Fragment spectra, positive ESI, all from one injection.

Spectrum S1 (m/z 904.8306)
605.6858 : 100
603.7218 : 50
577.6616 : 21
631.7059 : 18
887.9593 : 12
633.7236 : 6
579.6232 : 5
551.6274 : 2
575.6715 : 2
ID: Best ion formula, uncertain: C57H110NO6+. Elutes at 28.9 min.

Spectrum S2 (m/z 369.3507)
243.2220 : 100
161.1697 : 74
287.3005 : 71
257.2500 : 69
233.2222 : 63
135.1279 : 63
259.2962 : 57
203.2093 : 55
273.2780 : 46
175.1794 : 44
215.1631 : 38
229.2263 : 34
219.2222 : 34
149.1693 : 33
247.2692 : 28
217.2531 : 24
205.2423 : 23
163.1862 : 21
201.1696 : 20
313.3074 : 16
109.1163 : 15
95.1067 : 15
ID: Best ion formula, uncertain: C27H45+. A better scan would help confirm this. Some main peaks are unassigned, so the spectrum may be mixed. Elutes at 28.9 min.

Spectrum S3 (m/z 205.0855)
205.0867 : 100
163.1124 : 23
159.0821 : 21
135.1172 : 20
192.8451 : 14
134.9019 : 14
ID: Best ion formula, uncertain: C12H13O3+. A better scan would help confirm this. Elutes at 28.9 min.

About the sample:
Source: Homo sapiens
Mass spectrometer: LTQ Orbitrap Velos
Run details: material: hepatocarcinoma cell line cells; treatment: mock infection (no virus); time: 0 h; extract: chloroform/methanol lipid phase (MPLEx); method: lipidomics LC-MS/MS positive mode, LTQ Orbitrap Velos
Title: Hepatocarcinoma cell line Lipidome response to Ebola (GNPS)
Tags: omics, lipidomics, Ebola
MassIVE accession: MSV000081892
